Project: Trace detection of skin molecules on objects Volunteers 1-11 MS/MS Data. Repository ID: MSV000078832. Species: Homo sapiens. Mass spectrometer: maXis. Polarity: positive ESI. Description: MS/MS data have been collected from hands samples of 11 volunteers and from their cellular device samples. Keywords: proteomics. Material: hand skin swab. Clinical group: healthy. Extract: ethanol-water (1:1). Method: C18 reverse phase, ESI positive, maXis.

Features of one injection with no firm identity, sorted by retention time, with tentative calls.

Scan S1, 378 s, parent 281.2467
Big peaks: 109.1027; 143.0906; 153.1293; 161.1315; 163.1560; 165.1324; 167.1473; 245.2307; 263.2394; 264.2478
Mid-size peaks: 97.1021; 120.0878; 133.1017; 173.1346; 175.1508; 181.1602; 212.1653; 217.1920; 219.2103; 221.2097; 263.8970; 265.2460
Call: Low-mass fragments fit 97.1021 C7H13+.

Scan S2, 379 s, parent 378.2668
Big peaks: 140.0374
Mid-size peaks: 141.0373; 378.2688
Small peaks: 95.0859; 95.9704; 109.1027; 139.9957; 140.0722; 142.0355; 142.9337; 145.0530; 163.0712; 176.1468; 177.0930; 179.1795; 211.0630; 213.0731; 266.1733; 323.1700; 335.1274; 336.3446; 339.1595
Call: Ion formula probably C22H36NO4+. Some main peaks are unassigned, so the spectrum may be mixed.

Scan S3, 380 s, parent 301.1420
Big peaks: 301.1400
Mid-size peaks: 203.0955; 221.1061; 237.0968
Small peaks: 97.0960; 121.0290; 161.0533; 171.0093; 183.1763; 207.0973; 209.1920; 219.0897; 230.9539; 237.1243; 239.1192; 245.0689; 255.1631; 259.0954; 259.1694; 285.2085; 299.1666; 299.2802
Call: Ion formula probably C16H22NaO4+. This scan alone may not settle the call.

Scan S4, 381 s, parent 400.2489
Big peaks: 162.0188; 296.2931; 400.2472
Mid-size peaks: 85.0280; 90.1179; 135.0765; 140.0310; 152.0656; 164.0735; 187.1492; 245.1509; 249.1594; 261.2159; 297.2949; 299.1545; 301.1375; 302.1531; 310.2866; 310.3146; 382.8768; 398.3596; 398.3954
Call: Ion formula probably C22H35NNaO4+. This ion alone may not settle the call. Some main peaks are unassigned, so the spectrum may be mixed.

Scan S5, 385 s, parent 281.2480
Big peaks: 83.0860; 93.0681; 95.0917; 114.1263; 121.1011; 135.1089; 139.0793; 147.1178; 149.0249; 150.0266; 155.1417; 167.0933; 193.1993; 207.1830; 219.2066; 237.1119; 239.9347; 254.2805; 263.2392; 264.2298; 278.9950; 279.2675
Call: Ion formula probably C18H33O2+. This scan alone may not settle the call. Some main peaks are unassigned, so the spectrum may be mixed.

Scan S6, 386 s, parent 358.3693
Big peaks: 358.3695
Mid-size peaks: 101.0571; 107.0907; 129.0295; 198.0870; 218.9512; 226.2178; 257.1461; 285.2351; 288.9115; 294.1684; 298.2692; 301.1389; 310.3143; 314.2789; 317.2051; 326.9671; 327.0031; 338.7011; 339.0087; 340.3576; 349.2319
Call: Ion formula probably C22H48NO2+. This scan alone may not settle the call. Some main peaks are unassigned, so the spectrum may be mixed.

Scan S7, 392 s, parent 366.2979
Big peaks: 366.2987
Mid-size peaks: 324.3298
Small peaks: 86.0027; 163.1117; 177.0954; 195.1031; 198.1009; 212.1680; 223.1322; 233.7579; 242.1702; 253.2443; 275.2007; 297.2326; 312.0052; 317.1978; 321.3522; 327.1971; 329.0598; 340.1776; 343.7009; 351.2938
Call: Ion formula probably C20H41NNaO3+. This ion alone may not settle the call.

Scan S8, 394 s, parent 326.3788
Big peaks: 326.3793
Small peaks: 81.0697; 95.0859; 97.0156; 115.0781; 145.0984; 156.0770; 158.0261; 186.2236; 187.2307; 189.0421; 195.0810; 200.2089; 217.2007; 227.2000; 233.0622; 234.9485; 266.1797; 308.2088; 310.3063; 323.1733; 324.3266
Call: Ion formula probably C22H48N+. This scan alone may not settle the call.

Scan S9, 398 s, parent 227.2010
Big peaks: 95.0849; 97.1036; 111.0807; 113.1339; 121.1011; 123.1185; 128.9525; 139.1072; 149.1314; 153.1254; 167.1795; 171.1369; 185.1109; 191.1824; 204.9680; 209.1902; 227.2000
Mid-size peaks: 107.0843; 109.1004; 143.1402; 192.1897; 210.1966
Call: Ion formula probably C14H27O2+.

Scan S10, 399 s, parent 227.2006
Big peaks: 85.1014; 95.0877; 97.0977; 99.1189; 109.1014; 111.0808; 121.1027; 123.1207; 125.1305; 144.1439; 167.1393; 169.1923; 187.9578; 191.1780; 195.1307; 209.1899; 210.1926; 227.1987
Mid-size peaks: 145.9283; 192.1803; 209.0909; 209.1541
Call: Losses from the precursor: 2 H2O to 191.1780. Low-mass fragments fit 111.0808 C7H11O+, 109.1014 C8H13+, 85.1014 C6H13+.

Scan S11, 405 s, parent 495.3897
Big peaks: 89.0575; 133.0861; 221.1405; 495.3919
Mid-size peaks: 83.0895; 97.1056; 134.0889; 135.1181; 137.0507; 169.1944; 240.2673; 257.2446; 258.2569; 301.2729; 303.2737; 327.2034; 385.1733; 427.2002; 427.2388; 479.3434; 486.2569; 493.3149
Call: Ion formula probably C26H55O8+. This scan alone may not settle the call. Some main peaks are unassigned, so the spectrum may be mixed.

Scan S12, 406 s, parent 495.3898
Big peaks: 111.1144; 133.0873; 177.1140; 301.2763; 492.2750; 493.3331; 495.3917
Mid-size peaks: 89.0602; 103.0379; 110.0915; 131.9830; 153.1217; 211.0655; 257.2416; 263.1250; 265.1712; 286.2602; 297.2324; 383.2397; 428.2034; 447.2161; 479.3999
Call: Ion formula probably C26H55O8+. This scan alone may not settle the call. Some main peaks are unassigned, so the spectrum may be mixed.

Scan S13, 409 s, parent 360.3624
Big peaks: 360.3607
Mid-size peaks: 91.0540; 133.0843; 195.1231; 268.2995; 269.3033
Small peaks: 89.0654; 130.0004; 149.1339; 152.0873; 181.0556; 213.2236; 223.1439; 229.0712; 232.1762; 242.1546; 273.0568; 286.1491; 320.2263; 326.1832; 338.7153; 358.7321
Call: Low-mass fragments fit 91.0540 C7H7+. Often a marker: 91.0540 (benzyl or tropylium); isomers are possible.

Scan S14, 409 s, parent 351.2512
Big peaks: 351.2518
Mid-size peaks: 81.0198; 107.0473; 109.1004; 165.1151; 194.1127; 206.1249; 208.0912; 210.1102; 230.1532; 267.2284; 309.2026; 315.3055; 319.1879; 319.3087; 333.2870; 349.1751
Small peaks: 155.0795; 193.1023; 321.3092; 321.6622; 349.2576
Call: Ion formula probably C19H36NaO4+. This ion alone may not settle the call.

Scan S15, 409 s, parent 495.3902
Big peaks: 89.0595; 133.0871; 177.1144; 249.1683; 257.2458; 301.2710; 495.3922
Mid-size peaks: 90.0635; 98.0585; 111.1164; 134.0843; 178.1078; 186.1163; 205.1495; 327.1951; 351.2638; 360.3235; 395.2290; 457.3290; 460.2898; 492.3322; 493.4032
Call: Ion formula probably C26H55O8+. This scan alone may not settle the call. Some main peaks are unassigned, so the spectrum may be mixed.

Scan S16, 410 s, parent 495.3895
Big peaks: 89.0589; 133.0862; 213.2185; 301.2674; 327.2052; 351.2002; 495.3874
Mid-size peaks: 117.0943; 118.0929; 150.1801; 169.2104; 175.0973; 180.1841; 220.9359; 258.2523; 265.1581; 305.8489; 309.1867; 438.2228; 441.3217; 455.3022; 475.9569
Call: Ion formula probably C26H55O8+. This scan alone may not settle the call. Some main peaks are unassigned, so the spectrum may be mixed.

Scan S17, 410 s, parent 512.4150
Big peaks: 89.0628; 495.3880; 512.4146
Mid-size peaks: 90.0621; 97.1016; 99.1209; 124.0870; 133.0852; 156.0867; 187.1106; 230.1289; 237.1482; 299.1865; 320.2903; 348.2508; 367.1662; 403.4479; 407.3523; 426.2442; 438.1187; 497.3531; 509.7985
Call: Low-mass fragments fit 97.1016 C7H13+.

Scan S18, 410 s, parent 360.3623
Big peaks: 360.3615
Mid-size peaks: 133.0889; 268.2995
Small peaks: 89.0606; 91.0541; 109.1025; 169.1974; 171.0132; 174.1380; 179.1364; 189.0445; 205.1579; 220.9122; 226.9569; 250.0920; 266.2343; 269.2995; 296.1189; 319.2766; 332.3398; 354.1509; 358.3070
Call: Low-mass fragments fit 91.0541 C7H7+, 89.0606 C4H9O2+. Often a marker: 91.0541 (benzyl or tropylium), 89.0606 (polyethylene glycol unit); isomers are possible.

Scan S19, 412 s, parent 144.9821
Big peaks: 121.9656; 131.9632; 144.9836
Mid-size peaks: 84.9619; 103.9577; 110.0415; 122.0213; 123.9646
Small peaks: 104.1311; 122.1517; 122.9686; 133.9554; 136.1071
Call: Reads as inorganic or metal-containing ion.

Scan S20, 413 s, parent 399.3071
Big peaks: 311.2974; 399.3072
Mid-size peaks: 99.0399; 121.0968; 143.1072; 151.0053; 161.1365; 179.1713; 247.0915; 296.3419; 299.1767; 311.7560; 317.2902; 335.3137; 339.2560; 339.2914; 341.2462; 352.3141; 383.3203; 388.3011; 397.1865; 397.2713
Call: Low-mass fragments fit 143.1072 C8H15O2+, 121.0968 C4H13N2O2+.

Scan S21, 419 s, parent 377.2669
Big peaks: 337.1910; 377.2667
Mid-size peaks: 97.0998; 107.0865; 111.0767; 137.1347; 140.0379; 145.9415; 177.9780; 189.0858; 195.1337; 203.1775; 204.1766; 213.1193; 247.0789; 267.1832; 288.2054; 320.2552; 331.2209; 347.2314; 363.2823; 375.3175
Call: Losses from the precursor: C2H6O to 331.2209. Low-mass fragments fit 107.0865 C8H11+.

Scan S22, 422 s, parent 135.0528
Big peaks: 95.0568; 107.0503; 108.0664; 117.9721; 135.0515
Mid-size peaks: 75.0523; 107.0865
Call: No annotation.
